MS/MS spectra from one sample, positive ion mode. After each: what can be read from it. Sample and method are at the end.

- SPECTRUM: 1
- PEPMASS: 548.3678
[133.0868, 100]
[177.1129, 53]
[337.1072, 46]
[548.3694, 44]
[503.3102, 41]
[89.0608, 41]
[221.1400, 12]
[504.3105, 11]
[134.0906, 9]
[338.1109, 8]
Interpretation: Ion C24H54NO12+, likely [M+NH4]+ of C24H50O12; structure open. Likely class: Organooxygen compounds. Eluted at 3.2 min.
Candidates for C24H50O12 [M+NH4]+, with the chance of each: CCOCCOCCOCCOCCOCCOCCOCCOCCOCCOCCOCCO (in silico), p=0.17; something else, p=0.83
Peaks: 89.0608: C4H9O2+; 133.0868: C6H13O3+; 177.1129: C8H17O4+; 221.1400: C10H21O5+; 503.3102: C22H47O12+ (loss of C2H7N); 504.3105: C21H46NO12+ (loss of C3H8); 548.3694: C24H54NO12+ (precursor)

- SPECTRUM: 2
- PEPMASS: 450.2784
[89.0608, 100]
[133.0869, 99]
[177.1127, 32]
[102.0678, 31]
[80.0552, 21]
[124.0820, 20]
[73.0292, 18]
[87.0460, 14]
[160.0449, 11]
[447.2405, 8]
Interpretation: Small ions: 89.0608 C4H9O2+, 87.0460 C4H7O2+, 73.0292 C3H5O2+. Commonly read as 89.0608 (polyethylene glycol unit), though other structures fit. No formula scored well. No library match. Eluted at 3.8 min.

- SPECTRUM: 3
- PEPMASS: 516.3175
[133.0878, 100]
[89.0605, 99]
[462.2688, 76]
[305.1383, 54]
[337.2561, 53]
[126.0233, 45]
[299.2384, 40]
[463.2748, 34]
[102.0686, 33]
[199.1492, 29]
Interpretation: Ion formula probably C26H46NO9+. A better scan would help confirm this. Eluted at 4.0 min.
Peaks: 89.0605: C4H9O2+; 133.0878: C6H13O3+; 199.1492: C15H19+; 337.2561: C24H33O+ (loss of C2H13NO8); 462.2688: C22H40NO9+ (loss of C4H6)

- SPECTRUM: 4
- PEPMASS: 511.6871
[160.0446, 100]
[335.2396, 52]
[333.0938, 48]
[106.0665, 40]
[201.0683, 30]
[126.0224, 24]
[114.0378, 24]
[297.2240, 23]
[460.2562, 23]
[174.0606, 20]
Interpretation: No formula scored well. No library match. Eluted at 4.3 min.

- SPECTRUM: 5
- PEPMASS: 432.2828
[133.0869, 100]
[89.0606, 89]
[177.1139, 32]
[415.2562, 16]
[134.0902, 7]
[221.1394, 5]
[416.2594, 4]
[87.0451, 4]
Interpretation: [M+NH4]+ of C18H38O10, probably Nonaethylene glycol, OCCOCCOCCOCCOCCOCCOCCOCCOCCO. Likely class: Organooxygen compounds. Eluted at 3.0 min.
Candidates for C18H38O10 [M+NH4]+, with the chance of each: Nonaethylene glycol, OCCOCCOCCOCCOCCOCCOCCOCCOCCO, p=0.88; something else, p=0.12
Peaks: 87.0451: C4H7O2+; 89.0606: C4H9O2+ (*CCOCCO); 133.0869: C6H13O3+ (*CCOCCOCCO); 177.1139: C8H17O4+ (*CCOCCOCCOCCO); 221.1394: C10H21O5+ (*CCOCCOCCOCCOCCO); 415.2562: C18H39O10+ (loss of NH3)

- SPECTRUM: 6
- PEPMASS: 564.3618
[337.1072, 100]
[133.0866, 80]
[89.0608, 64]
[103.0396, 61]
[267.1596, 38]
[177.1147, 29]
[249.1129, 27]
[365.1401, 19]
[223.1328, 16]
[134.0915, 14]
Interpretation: [M+NH4]+ of C24H50O13, probably dodecaethylene glycol, OCCOCCOCCOCCOCCOCCOCCOCCOCCOCCOCCOCCO. Likely class: Organooxygen compounds. Eluted at 3.4 min.
Candidates for C24H50O13 [M+NH4]+, with the chance of each: dodecaethylene glycol, OCCOCCOCCOCCOCCOCCOCCOCCOCCOCCOCCOCCO, p=0.78; something else, p=0.22
Peaks: 89.0608: C4H9O2+ (*CCOCCO); 103.0396: C4H7O3+; 133.0866: C6H13O3+ (*CCOCCOCCO); 177.1147: C8H17O4+ (*CCOCCOCCOCCO); 223.1328: C13H19O3+; 249.1129: C14H17O4+; 267.1596: C15H23O4+

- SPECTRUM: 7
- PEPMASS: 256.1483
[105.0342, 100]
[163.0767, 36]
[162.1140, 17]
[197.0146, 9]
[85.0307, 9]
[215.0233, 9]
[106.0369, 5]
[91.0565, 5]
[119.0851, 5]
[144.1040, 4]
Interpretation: Formula candidates: C12H22N3OS+, score 0.13. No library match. Eluted at 4.4 min.

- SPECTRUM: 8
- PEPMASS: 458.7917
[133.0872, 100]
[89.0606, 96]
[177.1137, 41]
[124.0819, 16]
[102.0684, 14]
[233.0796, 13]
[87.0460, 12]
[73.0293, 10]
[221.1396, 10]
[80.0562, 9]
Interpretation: Small ions: 89.0606 C4H9O2+, 87.0460 C4H7O2+, 73.0293 C3H5O2+. Commonly read as 89.0606 (polyethylene glycol unit), though other structures fit. No formula scored well. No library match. Eluted at 3.8 min.

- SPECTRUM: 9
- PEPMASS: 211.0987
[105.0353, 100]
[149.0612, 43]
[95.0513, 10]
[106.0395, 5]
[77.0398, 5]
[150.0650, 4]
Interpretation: [M+H]+ of C11H14O4, probably 2-(2-Hydroxyethoxy)ethyl benzoate, O=C(OCCOCCO)c1ccccc1. Likely class: Benzene and substituted derivatives. Eluted at 4.1 min.
Candidates for C11H14O4 [M+H]+, with the chance of each: 2-(2-Hydroxyethoxy)ethyl benzoate, O=C(OCCOCCO)c1ccccc1, p=0.75; something else, p=0.25
Peaks: 77.0398: C6H5+ phenyl; 95.0513: C6H7O+ (loss of C5H8O3); 105.0353: C7H5O+ benzoyl; 149.0612: C9H9O2+ (*CCOC(=O)c1ccccc1)

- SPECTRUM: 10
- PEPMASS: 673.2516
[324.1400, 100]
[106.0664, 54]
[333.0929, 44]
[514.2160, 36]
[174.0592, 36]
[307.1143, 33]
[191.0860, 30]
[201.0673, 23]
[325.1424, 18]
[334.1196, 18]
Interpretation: [M+H]+ of C31H40N6O7S2; a weak lead is CC1(C)SC(CNC(=O)C(NC(=O)C(NC(=O)C(N)c2ccccc2)C2NC(C(=O)O)C(C)(C)S2)c2ccccc2)NC1C(=O)O or something close to it. Likely class: Carboxylic acids and derivatives. Eluted at 3.7 min.
Candidates for C31H40N6O7S2 [M+H]+, with the chance of each: CC1(C)SC(CNC(=O)C(NC(=O)C(NC(=O)C(N)c2ccccc2)C2NC(C(=O)O)C(C)(C)S2)c2ccccc2)NC1C(=O)O, p=0.41; something else, p=0.59
Peaks: 106.0664: C7H8N+; 174.0592: C7H12NO2S+

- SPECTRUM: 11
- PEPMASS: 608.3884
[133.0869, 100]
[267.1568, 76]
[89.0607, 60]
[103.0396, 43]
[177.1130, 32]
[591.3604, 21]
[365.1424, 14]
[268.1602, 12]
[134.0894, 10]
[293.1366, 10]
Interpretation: Tentatively HO-PEG13-OH, OCCOCCOCCOCCOCCOCCOCCOCCOCCOCCOCCOCCOCCO (C26H54O14, [M+NH4]+). Likely class: Organooxygen compounds. Eluted at 3.4 min.
Candidates for C26H54O14 [M+NH4]+, with the chance of each: HO-PEG13-OH, OCCOCCOCCOCCOCCOCCOCCOCCOCCOCCOCCOCCOCCO, p=0.70; something else, p=0.30
Peaks: 89.0607: C4H9O2+; 103.0396: C4H7O3+; 133.0869: C6H13O3+; 177.1130: C8H17O4+; 591.3604: C26H55O14+ (loss of NH3)

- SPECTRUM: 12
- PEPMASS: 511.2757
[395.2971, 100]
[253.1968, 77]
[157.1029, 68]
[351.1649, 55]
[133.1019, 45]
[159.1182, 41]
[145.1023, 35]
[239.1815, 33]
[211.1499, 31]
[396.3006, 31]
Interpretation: Ion C27H43O7S+, likely [M+H]+ of C27H42O7S; structure open. Likely class: Steroids and steroid derivatives. Eluted at 4.5 min.
Peaks: 133.1019: C10H13+; 145.1023: C11H13+; 157.1029: C12H13+; 159.1182: C12H15+; 211.1499: C16H19+; 239.1815: C18H23+; 253.1968: C19H25+; 351.1649: C19H27O4S+ (loss of C8H16O3); 395.2971: C24H43O2S+ (loss of C3O5)

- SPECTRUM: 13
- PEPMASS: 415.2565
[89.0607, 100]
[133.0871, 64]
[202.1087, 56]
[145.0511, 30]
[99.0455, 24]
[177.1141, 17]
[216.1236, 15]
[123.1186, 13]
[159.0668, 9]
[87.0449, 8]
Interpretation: [M+H]+ of C18H38O10, probably Nonaethylene glycol, OCCOCCOCCOCCOCCOCCOCCOCCOCCO. Likely class: Organooxygen compounds. Eluted at 3.0 min.
Candidates for C18H38O10 [M+H]+, with the chance of each: Nonaethylene glycol, OCCOCCOCCOCCOCCOCCOCCOCCOCCO, p=0.77; something else, p=0.23
Peaks: 87.0449: C4H7O2+; 89.0607: C4H9O2+ (*CCOCCO); 99.0455: C5H7O2+; 123.1186: C9H15+; 133.0871: C6H13O3+ (*CCOCCOCCO); 145.0511: C6H9O4+; 159.0668: C7H11O4+; 177.1141: C8H17O4+ (*CCOCCOCCOCCO)

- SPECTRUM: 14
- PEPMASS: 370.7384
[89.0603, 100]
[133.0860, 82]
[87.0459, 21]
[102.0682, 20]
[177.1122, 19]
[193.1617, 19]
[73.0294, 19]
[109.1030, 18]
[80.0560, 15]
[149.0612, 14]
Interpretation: Small ions: 109.1030 C8H13+, 89.0603 C4H9O2+, 87.0459 C4H7O2+, 73.0294 C3H5O2+. Commonly read as 89.0603 (polyethylene glycol unit), though other structures fit. No formula scored well. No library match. Eluted at 3.6 min.

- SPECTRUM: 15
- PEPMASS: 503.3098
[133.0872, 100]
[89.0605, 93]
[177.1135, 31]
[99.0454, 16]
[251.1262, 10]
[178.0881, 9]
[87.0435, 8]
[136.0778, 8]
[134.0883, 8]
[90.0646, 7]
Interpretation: The ion is C22H47O12+. Likely class: Organooxygen compounds. A better scan would help confirm this. Eluted at 3.2 min.
Peaks: 87.0435: C4H7O2+; 89.0605: C4H9O2+; 99.0454: C5H7O2+; 133.0872: C6H13O3+; 177.1135: C8H17O4+

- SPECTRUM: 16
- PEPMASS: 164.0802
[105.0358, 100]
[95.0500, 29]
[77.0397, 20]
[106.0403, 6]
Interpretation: Ion C10H11O2+, likely [M+H]+ of C10H10O2; structure open. What was isolated is the M+1 isotope of that ion. Eluted at 4.6 min.

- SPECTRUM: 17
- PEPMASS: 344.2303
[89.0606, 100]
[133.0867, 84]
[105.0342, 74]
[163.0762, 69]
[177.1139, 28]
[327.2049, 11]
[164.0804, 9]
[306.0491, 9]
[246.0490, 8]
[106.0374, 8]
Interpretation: [M+NH4]+ of C14H30O8, probably heptaethylene glycol, OCCOCCOCCOCCOCCOCCOCCO. Likely class: Organooxygen compounds. Eluted at 2.6 min.
Candidates for C14H30O8 [M+NH4]+, with the chance of each: heptaethylene glycol, OCCOCCOCCOCCOCCOCCOCCO, p=0.87; something else, p=0.13
Peaks: 89.0606: C4H9O2+ (*CCOCCO); 105.0342: C7H5O+; 133.0867: C6H13O3+ (*CCOCCOCCO); 163.0762: C10H11O2+ (loss of C4H23NO6); 177.1139: C8H17O4+ (*CCOCCOCCOCCO); 327.2049: C14H31O8+ (loss of NH3)

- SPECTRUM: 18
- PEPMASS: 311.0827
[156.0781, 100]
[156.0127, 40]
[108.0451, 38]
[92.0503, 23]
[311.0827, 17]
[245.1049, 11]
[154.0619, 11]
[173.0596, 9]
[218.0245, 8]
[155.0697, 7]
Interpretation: [M+H]+ of C12H14N4O4S, probably Sulfadimethoxine, COc1cc(NS(=O)(=O)c2ccc(N)cc2)nc(OC)n1. Likely class: Benzene and substituted derivatives. Eluted at 3.9 min.
Candidates for C12H14N4O4S [M+H]+, with the chance of each: Sulfadimethoxine, COc1cc(NS(=O)(=O)c2ccc(N)cc2)nc(OC)n1, p=0.79; sulphamoprine, COc1cc(OC)nc(NS(=O)(=O)c2ccc(N)cc2)n1, p=0.09; Sulfadoxine, COc1ncnc(NS(=O)(=O)c2ccc(N)cc2)c1OC, p=0.05; something else, p=0.07
Peaks: 92.0503: C6H6N+ (*c1ccc(N)cc1); 108.0451: C6H6NO+; 154.0619: C6H8N3O2+ (*Nc1cc(OC)nc(OC)n1); 156.0127: C6H6NO2S+ (*S(=O)(=O)c1ccc(N)cc1); 156.0781: C6H10N3O2+ (*Nc1cc(OC)nc(OC)n1); 218.0245: C6H8N3O4S+ (*S(=O)(=O)Nc1cc(OC)nc(OC)n1); 245.1049: C12H13N4O2+ (loss of H2O2S); 311.0827: C12H15N4O4S+ (precursor)

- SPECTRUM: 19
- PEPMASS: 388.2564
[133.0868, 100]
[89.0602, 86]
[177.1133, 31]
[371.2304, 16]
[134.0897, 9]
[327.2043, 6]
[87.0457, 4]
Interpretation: [M+NH4]+ of C16H34O9, probably Octaethylene glycol, OCCOCCOCCOCCOCCOCCOCCOCCO. Likely class: Organooxygen compounds. Eluted at 2.8 min.
Candidates for C16H34O9 [M+NH4]+, with the chance of each: Octaethylene glycol, OCCOCCOCCOCCOCCOCCOCCOCCO, p=0.89; something else, p=0.11
Peaks: 87.0457: C4H7O2+; 89.0602: C4H9O2+ (*CCOCCO); 133.0868: C6H13O3+ (*CCOCCOCCO); 177.1133: C8H17O4+ (*CCOCCOCCOCCO); 327.2043: C14H31O8+ (*OCCOCCOCCOCCOCCOCCOCCO); 371.2304: C16H35O9+ (loss of NH3)

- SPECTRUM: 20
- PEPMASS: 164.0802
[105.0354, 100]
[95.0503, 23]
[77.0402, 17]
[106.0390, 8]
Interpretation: The ion is C10H11O2+. What was isolated is the M+1 isotope of that ion. Eluted at 4.4 min.

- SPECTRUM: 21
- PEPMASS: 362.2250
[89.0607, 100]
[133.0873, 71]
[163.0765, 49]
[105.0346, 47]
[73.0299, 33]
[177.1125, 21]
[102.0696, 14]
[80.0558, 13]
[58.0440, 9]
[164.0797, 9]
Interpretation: Small ions: 89.0607 C4H9O2+, 73.0299 C3H5O2+. Commonly read as 89.0607 (polyethylene glycol unit), though other structures fit. No formula scored well. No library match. Eluted at 3.6 min.

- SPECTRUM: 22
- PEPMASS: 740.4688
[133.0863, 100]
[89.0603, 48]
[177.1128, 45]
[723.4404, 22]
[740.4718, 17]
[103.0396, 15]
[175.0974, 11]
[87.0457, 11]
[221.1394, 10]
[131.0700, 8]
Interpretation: Tentatively HO-PEG16-OH, OCCOCCOCCOCCOCCOCCOCCOCCOCCOCCOCCOCCOCCOCCOCCOCCO (C32H66O17, [M+NH4]+). Likely class: Organooxygen compounds. Eluted at 3.6 min.
Candidates for C32H66O17 [M+NH4]+, with the chance of each: HO-PEG16-OH, OCCOCCOCCOCCOCCOCCOCCOCCOCCOCCOCCOCCOCCOCCOCCOCCO, p=0.68; something else, p=0.32
Peaks: 87.0457: C4H7O2+; 89.0603: C4H9O2+; 103.0396: C4H7O3+; 131.0700: C6H11O3+; 133.0863: C6H13O3+; 175.0974: C8H15O4+; 177.1128: C8H17O4+; 221.1394: C10H21O5+; 723.4404: C32H67O17+ (loss of NH3); 740.4718: C32H70NO17+ (precursor)

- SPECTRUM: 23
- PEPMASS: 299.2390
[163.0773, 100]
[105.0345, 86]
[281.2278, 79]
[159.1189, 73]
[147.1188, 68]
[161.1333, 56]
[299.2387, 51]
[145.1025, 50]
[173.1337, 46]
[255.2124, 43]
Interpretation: The ion is C21H31O+. Likely class: Steroids and steroid derivatives. Eluted at 4.6 min.
Candidates, with the chance of each: 5beta-pregnan-3,20-dione, CC(=O)C1CCC2C3CCC4CC(=O)CCC4(C)C3CCC12C as [M+H-H2O]+, p=0.39; CC(=O)C1(O)CCC2C3CCC4CC(O)CCC4(C)C3CCC21C as [M+H-2H2O]+, p=0.05; CC(=O)C1(O)CCC2C3CCC4CC=CCC4(C)C3CCC21C as [M+H-H2O]+ (in silico), p=0.04; something else, p=0.52
Peaks: 105.0345: C7H5O+ (loss of C14H26); 145.1025: C11H13+ (loss of C10H18O); 147.1188: C11H15+ (loss of C10H16O); 159.1189: C12H15+ (loss of C9H16O); 161.1333: C12H17+ (loss of C9H14O); 173.1337: C13H17+ (loss of C8H14O); 255.2124: C19H27+ (loss of C2H4O); 281.2278: C21H29+ (loss of H2O); 299.2387: C21H31O+ (precursor)

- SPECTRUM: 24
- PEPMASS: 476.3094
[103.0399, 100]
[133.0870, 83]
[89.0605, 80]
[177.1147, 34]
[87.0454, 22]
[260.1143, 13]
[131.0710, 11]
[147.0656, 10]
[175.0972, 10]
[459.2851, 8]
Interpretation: [M+NH4]+ of C20H42O11, probably decaethylene glycol, OCCOCCOCCOCCOCCOCCOCCOCCOCCOCCO. Likely class: Organooxygen compounds. Eluted at 3.1 min.
Candidates for C20H42O11 [M+NH4]+, with the chance of each: decaethylene glycol, OCCOCCOCCOCCOCCOCCOCCOCCOCCOCCO, p=0.84; something else, p=0.16
Peaks: 87.0454: C4H7O2+; 89.0605: C4H9O2+ (*CCOCCO); 103.0399: C4H7O3+; 131.0710: C6H11O3+; 133.0870: C6H13O3+ (*CCOCCOCCO); 147.0656: C6H11O4+; 175.0972: C8H15O4+; 177.1147: C8H17O4+ (*CCOCCOCCOCCO); 260.1143: C11H18NO6+; 459.2851: C20H43O11+ (loss of NH3)

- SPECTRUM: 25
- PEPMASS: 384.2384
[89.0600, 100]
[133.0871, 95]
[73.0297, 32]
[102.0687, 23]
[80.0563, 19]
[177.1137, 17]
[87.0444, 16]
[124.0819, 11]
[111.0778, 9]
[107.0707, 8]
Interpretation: Small ions: 107.0707 C4H11O3+, 89.0600 C4H9O2+, 87.0444 C4H7O2+, 73.0297 C3H5O2+. Commonly read as 89.0600 (polyethylene glycol unit), though other structures fit. Formula candidates: C20H34NO6+, score 0.39. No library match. Eluted at 3.6 min.

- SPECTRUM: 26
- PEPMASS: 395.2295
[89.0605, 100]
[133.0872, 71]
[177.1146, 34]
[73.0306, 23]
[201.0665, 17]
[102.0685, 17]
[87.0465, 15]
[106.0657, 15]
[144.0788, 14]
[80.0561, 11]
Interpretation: Likely magnesium adduct ion: MgC18H33N3O5+. Eluted at 3.7 min.

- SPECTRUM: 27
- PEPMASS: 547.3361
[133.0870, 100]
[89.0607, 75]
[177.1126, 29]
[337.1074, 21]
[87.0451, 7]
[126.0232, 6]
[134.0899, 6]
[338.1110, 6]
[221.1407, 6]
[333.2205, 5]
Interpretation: [M+H]+ of C24H50O13, probably dodecaethylene glycol, OCCOCCOCCOCCOCCOCCOCCOCCOCCOCCOCCOCCO. Likely class: Organooxygen compounds. Eluted at 3.3 min.
Candidates for C24H50O13 [M+H]+, with the chance of each: dodecaethylene glycol, OCCOCCOCCOCCOCCOCCOCCOCCOCCOCCOCCOCCO, p=0.76; something else, p=0.24
Peaks: 87.0451: C4H7O2+; 89.0607: C4H9O2+ (*CCOCCO); 133.0870: C6H13O3+ (*CCOCCOCCO); 177.1126: C8H17O4+ (*CCOCCOCCOCCO); 221.1407: C10H21O5+ (*CCOCCOCCOCCOCCO)

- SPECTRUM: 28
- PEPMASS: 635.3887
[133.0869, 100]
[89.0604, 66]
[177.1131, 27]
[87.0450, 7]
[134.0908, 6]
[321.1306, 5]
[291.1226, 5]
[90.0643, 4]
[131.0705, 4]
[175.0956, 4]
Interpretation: [M+H]+ of C28H58O15, probably HO-PEG14-OH, OCCOCCOCCOCCOCCOCCOCCOCCOCCOCCOCCOCCOCCOCCO. Likely class: Organooxygen compounds. Eluted at 3.5 min.
Candidates for C28H58O15 [M+H]+, with the chance of each: HO-PEG14-OH, OCCOCCOCCOCCOCCOCCOCCOCCOCCOCCOCCOCCOCCOCCO, p=0.79; something else, p=0.21
Peaks: 87.0450: C4H7O2+; 89.0604: C4H9O2+ (*CCOCCO); 131.0705: C6H11O3+; 133.0869: C6H13O3+ (*CCOCCOCCO); 177.1131: C8H17O4+ (*CCOCCOCCOCCO); 291.1226: C16H19O5+

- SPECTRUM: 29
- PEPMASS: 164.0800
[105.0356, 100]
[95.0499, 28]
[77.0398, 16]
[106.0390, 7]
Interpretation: The ion is C10H11O2+. What was isolated is the M+1 isotope of that ion. Eluted at 4.5 min.

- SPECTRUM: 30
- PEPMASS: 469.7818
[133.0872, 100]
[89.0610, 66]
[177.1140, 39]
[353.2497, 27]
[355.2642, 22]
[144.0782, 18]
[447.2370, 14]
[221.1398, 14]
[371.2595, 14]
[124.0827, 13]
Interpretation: Small ions: 89.0610 C4H9O2+. Commonly read as 89.0610 (polyethylene glycol unit), though other structures fit. No formula scored well. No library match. Eluted at 3.8 min.

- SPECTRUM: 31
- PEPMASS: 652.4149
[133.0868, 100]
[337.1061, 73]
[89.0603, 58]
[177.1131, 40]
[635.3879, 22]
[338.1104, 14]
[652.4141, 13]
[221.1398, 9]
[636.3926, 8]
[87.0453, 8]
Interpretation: Tentatively HO-PEG14-OH, OCCOCCOCCOCCOCCOCCOCCOCCOCCOCCOCCOCCOCCOCCO (C28H58O15, [M+NH4]+). Likely class: Organooxygen compounds. Eluted at 3.5 min.
Candidates for C28H58O15 [M+NH4]+, with the chance of each: HO-PEG14-OH, OCCOCCOCCOCCOCCOCCOCCOCCOCCOCCOCCOCCOCCOCCO, p=0.60; something else, p=0.40
Peaks: 87.0453: C4H7O2+; 89.0603: C4H9O2+; 133.0868: C6H13O3+; 177.1131: C8H17O4+; 221.1398: C10H21O5+; 635.3879: C28H59O15+ (loss of NH3); 652.4141: C28H62NO15+ (precursor)

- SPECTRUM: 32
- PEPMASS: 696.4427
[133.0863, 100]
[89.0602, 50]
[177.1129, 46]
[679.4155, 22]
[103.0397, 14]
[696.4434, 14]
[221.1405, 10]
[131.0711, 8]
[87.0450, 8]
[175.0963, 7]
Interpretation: [M+NH4]+ of C30H62O16, probably HO-PEG15-OH, OCCOCCOCCOCCOCCOCCOCCOCCOCCOCCOCCOCCOCCOCCOCCO. Likely class: Organooxygen compounds. Eluted at 3.6 min.
Candidates for C30H62O16 [M+NH4]+, with the chance of each: HO-PEG15-OH, OCCOCCOCCOCCOCCOCCOCCOCCOCCOCCOCCOCCOCCOCCOCCO, p=0.74; something else, p=0.26
Peaks: 87.0450: C4H7O2+; 89.0602: C4H9O2+ (*CCOCCO); 103.0397: C4H7O3+; 131.0711: C6H11O3+; 133.0863: C6H13O3+ (*CCOCCOCCO); 175.0963: C8H15O4+; 177.1129: C8H17O4+ (*CCOCCOCCOCCO); 221.1405: C10H21O5+ (*CCOCCOCCOCCOCCO); 679.4155: C30H63O16+ (loss of NH3); 696.4434: C30H66NO16+ (precursor)

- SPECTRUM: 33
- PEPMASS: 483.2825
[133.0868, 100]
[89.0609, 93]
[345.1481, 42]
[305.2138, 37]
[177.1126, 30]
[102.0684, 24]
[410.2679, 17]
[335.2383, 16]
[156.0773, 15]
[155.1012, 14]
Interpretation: Small ions: 89.0609 C4H9O2+. Commonly read as 89.0609 (polyethylene glycol unit), though other structures fit. No formula scored well. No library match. Eluted at 3.9 min.

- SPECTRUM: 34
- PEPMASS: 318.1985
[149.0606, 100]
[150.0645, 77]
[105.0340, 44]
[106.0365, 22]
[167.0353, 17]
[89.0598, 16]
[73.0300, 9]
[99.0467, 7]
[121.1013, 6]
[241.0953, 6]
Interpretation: Small ions: 99.0467 C5H7O2+, 89.0598 C4H9O2+, 73.0300 C3H5O2+. Commonly read as 89.0598 (polyethylene glycol unit), though other structures fit. No formula scored well. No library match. Eluted at 3.5 min.

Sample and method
Sample origin: Homo sapiens
Acquired on: maXis
Preparation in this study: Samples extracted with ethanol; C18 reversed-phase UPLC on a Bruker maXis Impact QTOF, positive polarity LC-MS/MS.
Material: feces
Method: C18 RP-UPLC maXis Impact positive mode
Clinical group: healthy late preterm infant
